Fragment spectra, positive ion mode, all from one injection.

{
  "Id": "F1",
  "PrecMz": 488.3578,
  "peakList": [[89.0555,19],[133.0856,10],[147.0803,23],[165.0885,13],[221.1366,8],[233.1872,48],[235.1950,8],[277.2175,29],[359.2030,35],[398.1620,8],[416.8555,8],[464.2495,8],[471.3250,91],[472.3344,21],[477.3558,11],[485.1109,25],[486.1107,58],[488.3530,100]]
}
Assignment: Best ion formula, uncertain: C26H50NO7+. Retention 9.2 min.

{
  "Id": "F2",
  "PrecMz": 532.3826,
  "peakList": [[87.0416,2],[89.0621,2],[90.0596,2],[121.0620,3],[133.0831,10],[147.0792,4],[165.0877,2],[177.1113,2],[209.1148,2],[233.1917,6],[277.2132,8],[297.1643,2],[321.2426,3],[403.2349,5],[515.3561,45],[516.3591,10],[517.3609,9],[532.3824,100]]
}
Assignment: Likely CC(C)(C)CC(C)(C)c1ccc(OCCOCCOCCOCCOCCOCCOCCO)cc1 (C28H50O8, [M+NH4]+). (p = 0.74). Retention 9.2 min.
Peak formulas, by exact mass: 147.0792 C10H11O+ | 277.2132 C18H29O2+ (piece *CCOCCOc1ccc(C(C)(C)CC(C)(C)C)cc1) | 403.2349 C20H35O8+ (piece *c1ccc(OCCOCCOCCOCCOCCOCCOCCO)cc1) | 515.3561 C28H51O8+ (loss of NH3) | 532.3824 C28H54NO8+ (precursor)
Chance of each structure for C28H50O8 [M+NH4]+: CC(C)(C)CC(C)(C)c1ccc(OCCOCCOCCOCCOCCOCCOCCO)cc1 74% | CCCCCC(C)(C)c1ccc(OCCOCCOCCOCCOCCOCCOCCO)cc1 4% | not listed 22%

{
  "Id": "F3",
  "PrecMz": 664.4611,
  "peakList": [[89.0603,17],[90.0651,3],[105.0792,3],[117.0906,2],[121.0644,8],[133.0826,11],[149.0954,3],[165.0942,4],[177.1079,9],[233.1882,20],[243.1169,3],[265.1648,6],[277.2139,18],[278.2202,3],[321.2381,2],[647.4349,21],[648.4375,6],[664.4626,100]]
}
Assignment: Best ion formula, uncertain: C34H66NO11+. (p = 0.58). Retention 9.2 min.
Peak formulas, by exact mass: 89.0603 C4H9O2+ | 117.0906 C6H13O2+ | 121.0644 C8H9O+ | 149.0954 C10H13O+ | 233.1882 C16H25O+ | 243.1169 C19H15+ | 265.1648 C12H25O6+ | 277.2139 C18H29O2+ | 321.2381 C20H33O3+ | 647.4349 C34H63O11+ (loss of NH3) | 664.4626 C34H66NO11+ (precursor)
Chance of each structure for C34H62O11 [M+NH4]+: Oxtoxynol-10, CC(C)(C)CC(C)(C)c1ccc(OCCOCCOCCOCCOCCOCCOCCOCCOCCOCCO)cc1 5% | CCCCCCCCc1ccc(OCCOCCOCCOCCOCCOCCOCCOCCOCCOCCO)cc1 5% | not listed 90%

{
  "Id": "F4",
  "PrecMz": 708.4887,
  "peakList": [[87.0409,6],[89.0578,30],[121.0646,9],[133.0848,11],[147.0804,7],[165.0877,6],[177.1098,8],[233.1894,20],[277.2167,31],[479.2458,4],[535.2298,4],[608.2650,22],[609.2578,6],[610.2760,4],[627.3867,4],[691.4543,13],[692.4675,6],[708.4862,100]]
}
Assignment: Best ion formula, uncertain: C36H70NO12+. (p = 0.71). Retention 9.2 min.
Peak formulas, by exact mass: 121.0646 C8H9O+ | 133.0848 C6H13O3+ | 147.0804 C10H11O+ | 177.1098 C8H17O4+ | 233.1894 C16H25O+ | 277.2167 C18H29O2+ | 479.2458 C22H39O11+ | 691.4543 C36H67O12+ (loss of NH3) | 708.4862 C36H70NO12+ (precursor)

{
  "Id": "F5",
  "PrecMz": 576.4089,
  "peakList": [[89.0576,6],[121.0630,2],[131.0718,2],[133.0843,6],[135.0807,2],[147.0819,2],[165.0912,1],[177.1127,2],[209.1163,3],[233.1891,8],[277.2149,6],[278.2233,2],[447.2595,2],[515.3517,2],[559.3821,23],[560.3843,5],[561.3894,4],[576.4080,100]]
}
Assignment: [M+NH4]+ of C30H54O9; a weak lead is CCCCCCCCc1ccc(OCCOCCOCCOCCOCCOCCOCCOCCO)cc1 or something close to it. This scan alone may not settle the call. (p = 0.50). Retention 9.3 min.
Peak formulas, by exact mass: 121.0630 C8H9O+ | 133.0843 C6H13O3+ | 135.0807 C9H11O+ | 165.0912 C10H13O2+ | 177.1127 C8H17O4+ | 209.1163 C12H17O3+ | 233.1891 C16H25O+ | 277.2149 C18H29O2+ | 447.2595 C22H39O9+ | 515.3517 C28H51O8+ (loss of C2H7NO) | 559.3821 C30H55O9+ (loss of NH3) | 576.4080 C30H58NO9+ (precursor)
Chance of each structure for C30H54O9 [M+NH4]+: Anapoe-X-114, CC(C)(C)CC(C)(C)c1ccc(OCCOCCOCCOCCOCCOCCOCCOCCO)cc1 30% | CCCCCCCCc1ccc(OCCOCCOCCOCCOCCOCCOCCOCCO)cc1 26% | not listed 44%

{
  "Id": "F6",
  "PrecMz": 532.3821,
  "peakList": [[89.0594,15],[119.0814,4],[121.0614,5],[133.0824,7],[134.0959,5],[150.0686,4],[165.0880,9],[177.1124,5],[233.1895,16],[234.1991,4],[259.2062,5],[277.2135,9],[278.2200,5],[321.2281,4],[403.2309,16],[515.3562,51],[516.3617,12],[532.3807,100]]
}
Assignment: Likely CC(C)(C)CC(C)(C)c1ccc(OCCOCCOCCOCCOCCOCCOCCO)cc1 (C28H50O8, [M+NH4]+). (p = 0.73). Retention 9.3 min.
Peak formulas, by exact mass: 233.1895 C16H25O+ (piece *CCOc1ccc(C(C)(C)CC(C)(C)C)cc1) | 259.2062 C18H27O+ | 277.2135 C18H29O2+ (piece *CCOCCOc1ccc(C(C)(C)CC(C)(C)C)cc1) | 321.2281 C16H33O6+ | 403.2309 C20H35O8+ (piece *c1ccc(OCCOCCOCCOCCOCCOCCOCCO)cc1) | 515.3562 C28H51O8+ (loss of NH3) | 532.3807 C28H54NO8+ (precursor)
Chance of each structure for C28H50O8 [M+NH4]+: CC(C)(C)CC(C)(C)c1ccc(OCCOCCOCCOCCOCCOCCOCCO)cc1 73% | CCCCCC(C)(C)c1ccc(OCCOCCOCCOCCOCCOCCOCCO)cc1 4% | not listed 23%

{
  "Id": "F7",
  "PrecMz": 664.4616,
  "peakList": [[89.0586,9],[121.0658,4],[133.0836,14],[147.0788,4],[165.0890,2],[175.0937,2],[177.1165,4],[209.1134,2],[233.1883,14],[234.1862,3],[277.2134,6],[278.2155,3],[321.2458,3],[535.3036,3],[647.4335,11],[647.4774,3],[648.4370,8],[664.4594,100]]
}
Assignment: Composition C34H66NO11+; not identified further. (p = 0.99). Retention 9.3 min.
Peak formulas, by exact mass: 89.0586 C4H9O2+ | 121.0658 C8H9O+ | 147.0788 C10H11O+ | 165.0890 C10H13O2+ | 233.1883 C16H25O+ | 234.1862 C15H24NO+ | 277.2134 C18H29O2+ | 647.4335 C34H63O11+ (loss of NH3) | 664.4594 C34H66NO11+ (precursor)

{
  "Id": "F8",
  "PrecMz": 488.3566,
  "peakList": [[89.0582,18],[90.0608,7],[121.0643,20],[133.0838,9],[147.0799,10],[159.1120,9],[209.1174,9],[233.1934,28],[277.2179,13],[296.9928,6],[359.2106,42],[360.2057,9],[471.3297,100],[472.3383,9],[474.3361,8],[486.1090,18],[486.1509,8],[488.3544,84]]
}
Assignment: Likely formula C26H46O7 ([M+NH4]+, ion C26H50NO7+). Likely class: Benzene and substituted derivatives. This scan alone may not settle the call. (p = 0.92). Retention 9.3 min.
Peak formulas, by exact mass: 121.0643 C8H9O+ | 147.0799 C10H11O+ | 209.1174 C12H17O3+ | 471.3297 C26H47O7+ (loss of NH3) | 474.3361 C25H48NO7+ (loss of CH2) | 488.3544 C26H50NO7+ (precursor)
Chance of each structure for C26H46O7 [M+NH4]+: CC(C)(C)CC(C)(C)c1ccc(OCCOCCOCCOCCOCCOCCO)cc1 47% | not listed 53%

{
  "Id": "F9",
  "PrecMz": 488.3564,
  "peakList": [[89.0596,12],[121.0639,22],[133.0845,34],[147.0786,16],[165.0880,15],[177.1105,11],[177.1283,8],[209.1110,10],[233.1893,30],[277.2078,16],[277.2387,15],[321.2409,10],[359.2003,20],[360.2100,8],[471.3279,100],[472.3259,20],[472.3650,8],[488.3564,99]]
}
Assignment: Composition C26H50NO7+; not identified further. This scan alone may not settle the call. (p = 0.97). Retention 9.3 min.
Peak formulas, by exact mass: 121.0639 C8H9O+ | 147.0786 C10H11O+ | 177.1283 C12H17O+ | 233.1893 C16H25O+ | 471.3279 C26H47O7+ (loss of NH3) | 472.3259 C25H46NO7+ (loss of CH4) | 488.3564 C26H50NO7+ (precursor)

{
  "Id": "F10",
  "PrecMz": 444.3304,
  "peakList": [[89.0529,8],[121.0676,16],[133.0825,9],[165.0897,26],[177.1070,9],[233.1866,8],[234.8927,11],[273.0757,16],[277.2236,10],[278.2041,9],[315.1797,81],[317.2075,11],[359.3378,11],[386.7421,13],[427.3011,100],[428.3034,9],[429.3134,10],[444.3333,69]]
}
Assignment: Best ion formula, uncertain: C24H46NO6+. (p = 0.59). Retention 9.3 min.
Peak formulas, by exact mass: 165.0897 C10H13O2+ | 315.1797 C16H27O6+ | 427.3011 C24H43O6+ (loss of NH3) | 444.3333 C24H46NO6+ (precursor)

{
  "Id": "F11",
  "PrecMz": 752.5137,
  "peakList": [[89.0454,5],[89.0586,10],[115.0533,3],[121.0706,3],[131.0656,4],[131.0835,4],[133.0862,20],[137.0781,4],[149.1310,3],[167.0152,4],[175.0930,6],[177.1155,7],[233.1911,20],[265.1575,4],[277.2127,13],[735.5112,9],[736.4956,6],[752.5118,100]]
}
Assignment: Best ion formula, uncertain: C38H74NO13+. (p = 0.58). Retention 9.3 min.
Peak formulas, by exact mass: 89.0586 C4H9O2+ | 115.0533 C9H7+ | 133.0862 C6H13O3+ | 149.1310 C11H17+ | 233.1911 C16H25O+ | 265.1575 C19H21O+ | 277.2127 C18H29O2+ | 752.5118 C38H74NO13+ (precursor)
Chance of each structure for C38H70O13 [M+NH4]+: CCCCCCCCc1ccc(OCCOCCOCCOCCOCCOCCOCCOCCOCCOCCOCCOCCO)cc1 6% | CC(C)(C)CC(C)(C)c1ccc(OCCOCCOCCOCCOCCOCCOCCOCCOCCOCCOCCOCCO)cc1 5% | not listed 89%

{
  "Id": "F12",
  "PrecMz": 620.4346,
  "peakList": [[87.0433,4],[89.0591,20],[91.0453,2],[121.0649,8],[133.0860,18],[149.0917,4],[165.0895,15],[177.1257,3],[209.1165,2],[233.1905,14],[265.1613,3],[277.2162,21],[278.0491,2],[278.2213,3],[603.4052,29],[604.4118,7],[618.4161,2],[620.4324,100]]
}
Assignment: Likely formula C32H58O10 ([M+NH4]+, ion C32H62NO10+). (p = 0.80). Retention 9.3 min.
Peak formulas, by exact mass: 87.0433 C4H7O2+ | 89.0591 C4H9O2+ | 121.0649 C8H9O+ | 133.0860 C6H13O3+ | 165.0895 C10H13O2+ | 177.1257 C12H17O+ | 209.1165 C12H17O3+ | 233.1905 C16H25O+ | 265.1613 C12H25O6+ | 277.2162 C18H29O2+ | 278.0491 C9H12NO9+ | 603.4052 C32H59O10+ (loss of NH3) | 620.4324 C32H62NO10+ (precursor)
Chance of each structure for C32H58O10 [M+NH4]+: CCCCCCCCc1ccc(OCCOCCOCCOCCOCCOCCOCCOCCOCCO)cc1 38% | CC(C)CCCCCc1ccc(OCCOCCOCCOCCOCCOCCOCCOCCOCCO)cc1 7% | not listed 55%

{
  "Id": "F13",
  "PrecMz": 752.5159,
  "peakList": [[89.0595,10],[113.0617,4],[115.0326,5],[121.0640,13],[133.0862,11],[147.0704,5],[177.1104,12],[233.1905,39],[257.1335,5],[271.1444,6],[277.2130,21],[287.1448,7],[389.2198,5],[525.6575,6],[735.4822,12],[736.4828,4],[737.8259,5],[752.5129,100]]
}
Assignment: Best ion formula, uncertain: C38H74NO13+. (p = 0.72). Retention 9.3 min.
Peak formulas, by exact mass: 89.0595 C4H9O2+ | 121.0640 C8H9O+ | 133.0862 C6H13O3+ | 177.1104 C8H17O4+ | 233.1905 C16H25O+ | 257.1335 C20H17+ | 271.1444 C21H19+ | 277.2130 C18H29O2+ | 735.4822 C38H71O13+ (loss of NH3) | 752.5129 C38H74NO13+ (precursor)
Chance of each structure for C38H70O13 [M+NH4]+: CC(C)(C)CC(C)(C)c1ccc(OCCOCCOCCOCCOCCOCCOCCOCCOCCOCCOCCOCCO)cc1 6% | CCCCCCCCc1ccc(OCCOCCOCCOCCOCCOCCOCCOCCOCCOCCOCCOCCO)cc1 5% | not listed 89%

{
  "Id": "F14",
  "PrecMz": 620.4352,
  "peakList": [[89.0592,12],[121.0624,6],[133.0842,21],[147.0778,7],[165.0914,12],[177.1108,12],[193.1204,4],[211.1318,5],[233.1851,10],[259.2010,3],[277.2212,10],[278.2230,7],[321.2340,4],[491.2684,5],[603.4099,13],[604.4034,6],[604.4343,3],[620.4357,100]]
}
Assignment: Best ion formula, uncertain: C32H62NO10+. (p = 0.60). Retention 9.3 min.
Peak formulas, by exact mass: 89.0592 C4H9O2+ | 133.0842 C6H13O3+ | 165.0914 C10H13O2+ | 177.1108 C8H17O4+ | 193.1204 C12H17O2+ | 211.1318 C12H19O3+ | 603.4099 C32H59O10+ (loss of NH3) | 604.4034 C31H58NO10+ (loss of CH4) | 620.4357 C32H62NO10+ (precursor)

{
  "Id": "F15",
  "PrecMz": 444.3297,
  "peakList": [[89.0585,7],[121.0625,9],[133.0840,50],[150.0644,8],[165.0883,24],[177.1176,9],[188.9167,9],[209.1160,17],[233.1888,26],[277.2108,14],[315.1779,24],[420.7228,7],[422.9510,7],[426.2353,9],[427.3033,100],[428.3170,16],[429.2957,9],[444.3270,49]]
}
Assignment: Likely CC(C)(C)CC(C)(C)c1ccc(OCCOCCOCCOCCOCCO)cc1 (C24H42O6, [M+NH4]+). This scan alone may not settle the call. (p = 0.72). Retention 9.3 min.
Peak formulas, by exact mass: 209.1160 C12H17O3+ | 233.1888 C16H25O+ (piece *CCOc1ccc(C(C)(C)CC(C)(C)C)cc1) | 315.1779 C16H27O6+ (piece *c1ccc(OCCOCCOCCOCCOCCO)cc1) | 427.3033 C24H43O6+ (loss of NH3) | 444.3270 C24H46NO6+ (precursor)
Chance of each structure for C24H42O6 [M+NH4]+: CC(C)(C)CC(C)(C)c1ccc(OCCOCCOCCOCCOCCO)cc1 72% | not listed 28%

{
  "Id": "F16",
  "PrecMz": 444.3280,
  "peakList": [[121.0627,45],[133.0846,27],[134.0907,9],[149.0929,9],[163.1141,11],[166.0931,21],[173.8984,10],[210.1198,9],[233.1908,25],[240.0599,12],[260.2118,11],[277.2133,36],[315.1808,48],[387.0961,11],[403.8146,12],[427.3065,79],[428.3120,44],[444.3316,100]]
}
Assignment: Likely CC(C)(C)CC(C)(C)c1ccc(OCCOCCOCCOCCOCCO)cc1 (C24H42O6, [M+NH4]+). This scan alone may not settle the call. (p = 0.72). Retention 9.3 min.
Peak formulas, by exact mass: 233.1908 C16H25O+ (piece *CCOc1ccc(C(C)(C)CC(C)(C)C)cc1) | 315.1808 C16H27O6+ (piece *c1ccc(OCCOCCOCCOCCOCCO)cc1) | 427.3065 C24H43O6+ (loss of NH3) | 444.3316 C24H46NO6+ (precursor)
Chance of each structure for C24H42O6 [M+NH4]+: CC(C)(C)CC(C)(C)c1ccc(OCCOCCOCCOCCOCCO)cc1 72% | not listed 28%

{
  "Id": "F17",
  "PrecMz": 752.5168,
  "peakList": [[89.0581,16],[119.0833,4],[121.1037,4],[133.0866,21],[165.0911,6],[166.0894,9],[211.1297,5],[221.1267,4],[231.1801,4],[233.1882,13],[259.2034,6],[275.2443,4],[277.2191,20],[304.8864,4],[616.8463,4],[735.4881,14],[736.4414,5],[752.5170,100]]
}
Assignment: Best ion formula, uncertain: C38H74NO13+. (p = 0.60). Retention 9.3 min.
Peak formulas, by exact mass: 89.0581 C4H9O2+ | 133.0866 C6H13O3+ | 165.0911 C10H13O2+ | 233.1882 C16H25O+ | 259.2034 C18H27O+ | 735.4881 C38H71O13+ (loss of NH3) | 752.5170 C38H74NO13+ (precursor)
Chance of each structure for C38H70O13 [M+NH4]+: CCCCCCCCc1ccc(OCCOCCOCCOCCOCCOCCOCCOCCOCCOCCOCCOCCO)cc1 10% | CC(C)(C)CC(C)(C)c1ccc(OCCOCCOCCOCCOCCOCCOCCOCCOCCOCCOCCOCCO)cc1 3% | not listed 87%

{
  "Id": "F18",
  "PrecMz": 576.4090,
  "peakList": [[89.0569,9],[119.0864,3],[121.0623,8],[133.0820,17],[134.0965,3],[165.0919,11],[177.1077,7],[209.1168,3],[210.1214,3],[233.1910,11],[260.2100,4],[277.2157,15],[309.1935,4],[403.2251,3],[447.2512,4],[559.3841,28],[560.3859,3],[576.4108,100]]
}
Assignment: Tentatively Anapoe-X-114, CC(C)(C)CC(C)(C)c1ccc(OCCOCCOCCOCCOCCOCCOCCOCCO)cc1 (C30H54O9, [M+NH4]+). (p = 0.53). Retention 9.3 min.
Peak formulas, by exact mass: 119.0864 C9H11+ | 165.0919 C10H13O2+ | 209.1168 C12H17O3+ | 233.1910 C16H25O+ | 277.2157 C18H29O2+ | 559.3841 C30H55O9+ (loss of NH3) | 576.4108 C30H58NO9+ (precursor)
Chance of each structure for C30H54O9 [M+NH4]+: Anapoe-X-114, CC(C)(C)CC(C)(C)c1ccc(OCCOCCOCCOCCOCCOCCOCCOCCO)cc1 53% | CCCCCCCCc1ccc(OCCOCCOCCOCCOCCOCCOCCOCCO)cc1 4% | not listed 43%

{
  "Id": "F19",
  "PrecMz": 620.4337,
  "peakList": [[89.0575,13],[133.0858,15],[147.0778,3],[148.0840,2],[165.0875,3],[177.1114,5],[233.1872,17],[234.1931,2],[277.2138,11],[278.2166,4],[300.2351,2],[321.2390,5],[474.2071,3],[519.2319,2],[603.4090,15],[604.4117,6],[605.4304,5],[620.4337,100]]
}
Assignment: Tentatively Igepal CA, CC(C)(C)CC(C)(C)c1ccc(OCCOCCOCCOCCOCCOCCOCCOCCOCCO)cc1 (C32H58O10, [M+NH4]+). (p = 0.55). Retention 9.4 min.
Peak formulas, by exact mass: 133.0858 C6H13O3+ | 177.1114 C8H17O4+ | 233.1872 C16H25O+ | 277.2138 C18H29O2+ | 321.2390 C20H33O3+ | 603.4090 C32H59O10+ (loss of NH3) | 620.4337 C32H62NO10+ (precursor)
Chance of each structure for C32H58O10 [M+NH4]+: Igepal CA, CC(C)(C)CC(C)(C)c1ccc(OCCOCCOCCOCCOCCOCCOCCOCCOCCO)cc1 55% | CCCCCCCCc1ccc(OCCOCCOCCOCCOCCOCCOCCOCCOCCO)cc1 13% | not listed 32%

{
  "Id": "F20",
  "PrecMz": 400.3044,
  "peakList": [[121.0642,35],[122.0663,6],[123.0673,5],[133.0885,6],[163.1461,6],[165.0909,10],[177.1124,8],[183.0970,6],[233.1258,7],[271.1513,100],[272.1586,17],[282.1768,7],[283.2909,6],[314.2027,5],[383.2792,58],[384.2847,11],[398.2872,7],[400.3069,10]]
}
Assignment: Tentatively Triton X-45(n=4), CC(C)(C)CC(C)(C)c1ccc(OCCOCCOCCOCCO)cc1 (C22H38O5, [M+NH4]+). (p = 0.67). Retention 9.4 min.
Peak formulas, by exact mass: 121.0642 C8H9O+ | 163.1461 C12H19+ | 165.0909 C10H13O2+ | 271.1513 C14H23O5+ | 383.2792 C22H39O5+ (loss of NH3) | 400.3069 C22H42NO5+ (precursor)
Chance of each structure for C22H38O5 [M+NH4]+: Triton X-45(n=4), CC(C)(C)CC(C)(C)c1ccc(OCCOCCOCCOCCO)cc1 67% | not listed 33%

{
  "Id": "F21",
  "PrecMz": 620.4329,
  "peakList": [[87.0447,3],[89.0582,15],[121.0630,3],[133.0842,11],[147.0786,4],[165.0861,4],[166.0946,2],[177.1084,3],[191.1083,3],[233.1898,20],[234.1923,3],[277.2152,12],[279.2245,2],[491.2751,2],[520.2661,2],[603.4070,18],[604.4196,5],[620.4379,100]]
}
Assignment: Tentatively Igepal CA, CC(C)(C)CC(C)(C)c1ccc(OCCOCCOCCOCCOCCOCCOCCOCCOCCO)cc1 (C32H58O10, [M+NH4]+). Likely class: Benzene and substituted derivatives. (p = 0.54). Retention 9.4 min.
Peak formulas, by exact mass: 87.0447 C4H7O2+ | 89.0582 C4H9O2+ | 121.0630 C8H9O+ | 133.0842 C6H13O3+ | 147.0786 C10H11O+ | 233.1898 C16H25O+ | 277.2152 C18H29O2+ | 603.4070 C32H59O10+ (loss of NH3) | 620.4379 C32H62NO10+ (precursor)
Chance of each structure for C32H58O10 [M+NH4]+: Igepal CA, CC(C)(C)CC(C)(C)c1ccc(OCCOCCOCCOCCOCCOCCOCCOCCOCCO)cc1 54% | CCCCCCCCc1ccc(OCCOCCOCCOCCOCCOCCOCCOCCOCCO)cc1 13% | not listed 33%

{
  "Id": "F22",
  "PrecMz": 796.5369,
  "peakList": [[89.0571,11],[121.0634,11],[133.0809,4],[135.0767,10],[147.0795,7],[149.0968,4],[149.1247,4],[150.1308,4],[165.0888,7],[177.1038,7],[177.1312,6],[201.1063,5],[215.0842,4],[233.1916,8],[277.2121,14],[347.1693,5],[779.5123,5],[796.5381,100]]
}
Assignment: Best ion formula, uncertain: C40H78NO14+. This scan alone may not settle the call. Retention 9.4 min.

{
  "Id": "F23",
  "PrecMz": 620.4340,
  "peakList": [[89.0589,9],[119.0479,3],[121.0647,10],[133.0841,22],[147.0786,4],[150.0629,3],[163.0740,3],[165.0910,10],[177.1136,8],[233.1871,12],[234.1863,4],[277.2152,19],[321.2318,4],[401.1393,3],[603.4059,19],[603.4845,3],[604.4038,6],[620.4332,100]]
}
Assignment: Best ion formula, uncertain: C32H62NO10+. Likely class: Phenol ethers. (p = 0.87). Retention 9.4 min.
Peak formulas, by exact mass: 89.0589 C4H9O2+ | 119.0479 C8H7O+ | 121.0647 C8H9O+ | 133.0841 C6H13O3+ | 147.0786 C10H11O+ | 163.0740 C10H11O2+ | 165.0910 C10H13O2+ | 233.1871 C16H25O+ | 234.1863 C15H24NO+ | 277.2152 C18H29O2+ | 603.4059 C32H59O10+ (loss of NH3) | 604.4038 C31H58NO10+ (loss of CH4) | 620.4332 C32H62NO10+ (precursor)

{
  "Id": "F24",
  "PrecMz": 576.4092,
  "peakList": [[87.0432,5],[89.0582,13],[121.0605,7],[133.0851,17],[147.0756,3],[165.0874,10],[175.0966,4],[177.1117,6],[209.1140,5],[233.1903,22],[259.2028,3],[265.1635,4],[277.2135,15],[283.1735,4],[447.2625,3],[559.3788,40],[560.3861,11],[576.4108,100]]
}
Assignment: Tentatively Anapoe-X-114, CC(C)(C)CC(C)(C)c1ccc(OCCOCCOCCOCCOCCOCCOCCOCCO)cc1 (C30H54O9, [M+NH4]+). (p = 0.55). Retention 9.4 min.
Peak formulas, by exact mass: 87.0432 C4H7O2+ | 89.0582 C4H9O2+ | 133.0851 C6H13O3+ | 175.0966 C8H15O4+ | 177.1117 C8H17O4+ | 233.1903 C16H25O+ | 259.2028 C18H27O+ | 265.1635 C12H25O6+ | 277.2135 C18H29O2+ | 283.1735 C12H27O7+ | 559.3788 C30H55O9+ (loss of NH3) | 576.4108 C30H58NO9+ (precursor)
Chance of each structure for C30H54O9 [M+NH4]+: Anapoe-X-114, CC(C)(C)CC(C)(C)c1ccc(OCCOCCOCCOCCOCCOCCOCCOCCO)cc1 55% | CCCCCCCCc1ccc(OCCOCCOCCOCCOCCOCCOCCOCCO)cc1 4% | not listed 41%

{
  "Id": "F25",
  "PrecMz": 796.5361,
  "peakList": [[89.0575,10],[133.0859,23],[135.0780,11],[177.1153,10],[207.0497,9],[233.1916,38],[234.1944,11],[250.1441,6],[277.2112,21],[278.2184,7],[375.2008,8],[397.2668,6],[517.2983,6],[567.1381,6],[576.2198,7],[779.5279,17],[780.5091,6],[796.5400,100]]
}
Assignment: Best ion formula, uncertain: C40H78NO14+. This scan alone may not settle the call. Retention 9.4 min.

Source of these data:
Species: Citrus sinensis
MS platform: maXis 4G
Extract: ethanol (100%)
Material: leaf
Project: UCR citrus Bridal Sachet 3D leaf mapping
